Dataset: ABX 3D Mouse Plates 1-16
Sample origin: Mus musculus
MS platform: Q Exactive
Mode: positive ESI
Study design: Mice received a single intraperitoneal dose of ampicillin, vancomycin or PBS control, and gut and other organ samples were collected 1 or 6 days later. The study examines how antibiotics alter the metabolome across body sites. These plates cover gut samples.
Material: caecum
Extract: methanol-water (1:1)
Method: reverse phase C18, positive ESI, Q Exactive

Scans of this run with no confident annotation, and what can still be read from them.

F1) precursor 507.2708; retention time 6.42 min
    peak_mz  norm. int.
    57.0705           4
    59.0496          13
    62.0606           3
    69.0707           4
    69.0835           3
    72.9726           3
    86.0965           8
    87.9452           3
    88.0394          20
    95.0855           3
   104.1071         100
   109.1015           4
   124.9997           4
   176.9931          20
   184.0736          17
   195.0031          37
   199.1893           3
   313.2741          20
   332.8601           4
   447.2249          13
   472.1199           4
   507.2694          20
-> The ion is C22H45NaO9P+. Some main peaks are unassigned, so the spectrum may be mixed.

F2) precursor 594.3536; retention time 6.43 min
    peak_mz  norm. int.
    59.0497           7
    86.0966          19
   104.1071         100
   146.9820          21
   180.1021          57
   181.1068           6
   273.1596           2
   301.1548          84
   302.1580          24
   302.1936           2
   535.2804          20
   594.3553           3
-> Tentatively the lipid LPC 22:4 (C30H54NO7P, [M+Na]+).
Peak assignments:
59.0497 C3H7O+
86.0966 C5H12N+
104.1071 C5H14NO+
146.9820 C2H5NaO4P+
180.1021 C10H14NO2+
301.1548 C13H27NaO4P+
535.2804 C27H45NaO7P+ (C3H9N lost)
594.3553 C30H54NNaO7P+ (precursor)

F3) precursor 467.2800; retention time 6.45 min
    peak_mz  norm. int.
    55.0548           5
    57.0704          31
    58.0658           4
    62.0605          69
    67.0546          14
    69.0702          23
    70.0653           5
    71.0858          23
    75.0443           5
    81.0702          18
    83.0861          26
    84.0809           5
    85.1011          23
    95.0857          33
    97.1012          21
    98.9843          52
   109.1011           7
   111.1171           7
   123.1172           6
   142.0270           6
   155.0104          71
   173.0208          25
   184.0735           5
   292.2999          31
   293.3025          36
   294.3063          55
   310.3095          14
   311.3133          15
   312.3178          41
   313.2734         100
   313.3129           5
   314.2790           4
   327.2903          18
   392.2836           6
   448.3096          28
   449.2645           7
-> Small ions: 123.1172 C9H15+, 111.1171 C8H15+, 109.1011 C8H13+, 97.1012 C7H13+, 95.0857 C7H11+, 85.1011 C6H13+, 83.0861 C6H11+, 81.0702 C6H9+, 71.0858 C5H11+, 69.0702 C5H9+, 67.0546 C5H7+, 62.0605 C2H8NO+, 57.0704 C4H9+.

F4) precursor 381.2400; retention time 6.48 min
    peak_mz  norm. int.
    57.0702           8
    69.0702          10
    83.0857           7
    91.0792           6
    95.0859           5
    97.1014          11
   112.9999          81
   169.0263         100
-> Ion formula probably C18H38O6P+. Another ion of the same compound would help confirm this.
Peak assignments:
57.0702 C4H9+
69.0702 C5H9+
83.0857 C6H11+
95.0859 C7H11+
97.1014 C7H13+
112.9999 CH6O4P+
169.0263 C4H10O5P+

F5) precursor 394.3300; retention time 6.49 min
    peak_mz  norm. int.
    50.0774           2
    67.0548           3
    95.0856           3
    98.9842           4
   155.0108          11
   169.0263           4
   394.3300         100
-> Small ions: 95.0856 C7H11+, 67.0548 C5H7+.

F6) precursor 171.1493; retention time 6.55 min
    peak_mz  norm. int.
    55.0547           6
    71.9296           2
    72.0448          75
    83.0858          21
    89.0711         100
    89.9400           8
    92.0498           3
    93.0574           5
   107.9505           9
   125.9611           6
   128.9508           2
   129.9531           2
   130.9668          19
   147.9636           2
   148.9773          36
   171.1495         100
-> [M+H]+ of C9H18N2O; best candidate, uncertain: 3-Cyclohexyl-1,1-dimethylurea, CN(C)C(=O)NC1CCCCC1.
Peak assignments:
55.0547 C4H7+
72.0448 C3H6NO+ (C6H13N lost)
83.0858 C6H11+ (C3H8N2O lost)
89.0711 C3H9N2O+ (C6H10 lost)
171.1495 C9H19N2O+ (precursor)
Candidates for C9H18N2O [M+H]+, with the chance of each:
3-Cyclohexyl-1,1-dimethylurea, CN(C)C(=O)NC1CCCCC1 57%
other 43%

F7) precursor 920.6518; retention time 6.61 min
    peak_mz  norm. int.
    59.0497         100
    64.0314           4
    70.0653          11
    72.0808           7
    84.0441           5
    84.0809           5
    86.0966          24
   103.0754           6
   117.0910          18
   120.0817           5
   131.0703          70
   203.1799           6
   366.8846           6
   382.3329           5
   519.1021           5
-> Small ions: 131.0703 C6H11O3+, 117.0910 C6H13O2+, 103.0754 C5H11O2+, 86.0966 C5H12N+, 84.0809 C5H10N+, 72.0808 C4H10N+, 70.0653 C4H8N+, 59.0497 C3H7O+. Commonly read as 86.0966 (leucine or isoleucine immonium), though other structures fit.

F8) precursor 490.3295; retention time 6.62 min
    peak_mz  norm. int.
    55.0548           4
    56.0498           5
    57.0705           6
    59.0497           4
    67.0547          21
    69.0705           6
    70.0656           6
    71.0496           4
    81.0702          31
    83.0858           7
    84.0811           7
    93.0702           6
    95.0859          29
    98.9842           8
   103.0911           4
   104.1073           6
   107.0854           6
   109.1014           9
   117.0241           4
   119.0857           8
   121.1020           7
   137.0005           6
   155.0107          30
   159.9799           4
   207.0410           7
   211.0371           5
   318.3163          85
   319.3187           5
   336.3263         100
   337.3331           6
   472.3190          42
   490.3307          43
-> Ion C25H49NO6P+, likely [M+H]+ of C25H48NO6P; structure open. Class: Glycerophospholipids.
Peak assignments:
56.0498 C3H6N+
57.0705 C4H9+
67.0547 C5H7+
69.0705 C5H9+
70.0656 C4H8N+
71.0496 C4H7O+
81.0702 C6H9+
83.0858 C6H11+
84.0811 C5H10N+
93.0702 C7H9+
95.0859 C7H11+
98.9842 H4O4P+
104.1073 C5H14NO+
107.0854 C8H11+
109.1014 C8H13+
119.0857 C9H11+
121.1020 C9H13+
137.0005 C3H6O4P+
155.0107 C3H8O5P+
159.9799 C4H3NO4P+
207.0410 C7H12O5P+
211.0371 C6H12O6P+
318.3163 C22H40N+
336.3263 C22H42NO+
472.3190 C25H47NO5P+ (H2O lost)
490.3307 C25H49NO6P+ (precursor)
Candidates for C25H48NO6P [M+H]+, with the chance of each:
CCCCCC=CCC=CCC=CCCCCCCCNCCOP(=O)(O)OCC(O)CO (in silico) 6%
other 94%

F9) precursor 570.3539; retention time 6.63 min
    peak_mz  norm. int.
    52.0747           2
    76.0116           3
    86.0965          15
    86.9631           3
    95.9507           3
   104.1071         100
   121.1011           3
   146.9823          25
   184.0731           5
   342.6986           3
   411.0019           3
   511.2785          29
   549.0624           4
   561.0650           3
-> Tentatively the lipid LPC 20:2 (C28H54NO7P, [M+Na]+).
Peak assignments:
86.0965 C5H12N+
104.1071 C5H14NO+
146.9823 C2H5NaO4P+
511.2785 C25H45NaO7P+ (C3H9N lost)

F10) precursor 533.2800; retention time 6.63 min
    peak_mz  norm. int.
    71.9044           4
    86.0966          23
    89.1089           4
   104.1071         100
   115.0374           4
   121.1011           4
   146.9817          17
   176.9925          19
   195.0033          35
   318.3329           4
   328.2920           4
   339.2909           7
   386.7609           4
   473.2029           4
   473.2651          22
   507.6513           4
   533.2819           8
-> Small ions: 104.1071 C5H14NO+, 86.0966 C5H12N+. Commonly read as 104.1071 (choline), 86.0966 (leucine or isoleucine immonium), though other structures fit.

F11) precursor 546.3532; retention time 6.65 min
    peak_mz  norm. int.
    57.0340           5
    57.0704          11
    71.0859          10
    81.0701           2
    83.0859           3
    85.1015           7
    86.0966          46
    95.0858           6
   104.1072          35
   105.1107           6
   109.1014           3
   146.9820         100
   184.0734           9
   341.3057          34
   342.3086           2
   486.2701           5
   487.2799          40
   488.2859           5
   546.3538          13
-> Ion C26H54NNaO7P+, likely [M+Na]+ of C26H54NO7P; structure open.
Peak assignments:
57.0340 C3H5O+
57.0704 C4H9+
71.0859 C5H11+
85.1015 C6H13+
86.0966 C5H12N+
95.0858 C7H11+
104.1072 C5H14NO+
146.9820 C2H5NaO4P+
341.3057 C21H41O3+
487.2799 C23H45NaO7P+ (C3H9N lost)
546.3538 C26H54NNaO7P+ (precursor)

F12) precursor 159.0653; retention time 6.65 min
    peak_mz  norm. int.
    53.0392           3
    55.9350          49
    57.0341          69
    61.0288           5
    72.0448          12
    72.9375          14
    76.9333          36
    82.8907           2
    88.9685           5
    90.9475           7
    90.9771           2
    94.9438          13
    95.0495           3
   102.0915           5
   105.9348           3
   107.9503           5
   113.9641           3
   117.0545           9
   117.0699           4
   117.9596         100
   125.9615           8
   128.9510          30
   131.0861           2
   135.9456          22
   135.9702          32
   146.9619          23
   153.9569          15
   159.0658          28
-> Ion C7H11O4+, likely [M+H]+ of C7H10O4; structure open.

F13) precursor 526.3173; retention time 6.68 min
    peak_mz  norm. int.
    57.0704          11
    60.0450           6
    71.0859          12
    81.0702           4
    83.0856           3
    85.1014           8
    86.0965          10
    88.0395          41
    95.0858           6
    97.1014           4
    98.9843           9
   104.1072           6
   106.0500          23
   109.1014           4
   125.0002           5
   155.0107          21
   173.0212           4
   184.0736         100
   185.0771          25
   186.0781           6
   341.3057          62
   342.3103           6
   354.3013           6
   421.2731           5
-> Small ions: 106.0500 C3H8NO3+, 104.1072 C5H14NO+, 95.0858 C7H11+, 88.0395 C3H6NO2+, 86.0965 C5H12N+, 85.1014 C6H13+, 71.0859 C5H11+, 60.0450 C2H6NO+, 57.0704 C4H9+.

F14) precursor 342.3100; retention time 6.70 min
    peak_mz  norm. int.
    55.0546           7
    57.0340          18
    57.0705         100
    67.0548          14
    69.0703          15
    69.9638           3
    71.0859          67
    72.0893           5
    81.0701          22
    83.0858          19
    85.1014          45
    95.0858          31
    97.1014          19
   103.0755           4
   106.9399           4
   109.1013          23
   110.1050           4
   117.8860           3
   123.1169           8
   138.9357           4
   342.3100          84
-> Small ions: 123.1169 C9H15+, 109.1013 C8H13+, 97.1014 C7H13+, 95.0858 C7H11+, 85.1014 C6H13+, 83.0858 C6H11+, 81.0701 C6H9+, 71.0859 C5H11+, 69.0703 C5H9+, 67.0548 C5H7+, 57.0705 C4H9+, 57.0340 C3H5O+, 55.0546 C4H7+.

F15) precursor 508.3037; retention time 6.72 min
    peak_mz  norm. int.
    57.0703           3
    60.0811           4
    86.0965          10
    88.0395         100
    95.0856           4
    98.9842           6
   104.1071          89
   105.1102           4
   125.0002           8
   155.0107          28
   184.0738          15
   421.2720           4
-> Ion formula probably C24H47NO8P+.
Peak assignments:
86.0965 C5H12N+
88.0395 C3H6NO2+
95.0856 C7H11+
98.9842 H4O4P+
104.1071 C5H14NO+
125.0002 C2H6O4P+
155.0107 C3H8O5P+
184.0738 C5H15NO4P+

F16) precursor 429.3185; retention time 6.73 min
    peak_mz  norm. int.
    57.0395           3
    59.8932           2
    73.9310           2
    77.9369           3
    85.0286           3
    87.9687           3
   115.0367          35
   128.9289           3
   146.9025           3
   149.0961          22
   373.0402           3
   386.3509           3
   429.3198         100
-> Ion formula probably C22H46NaO6+. This scan alone may not settle the call.
Peak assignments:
85.0286 C4H5O2+
115.0367 C3H8NaO3+
149.0961 C10H13O+
429.3198 C22H46NaO6+ (precursor)
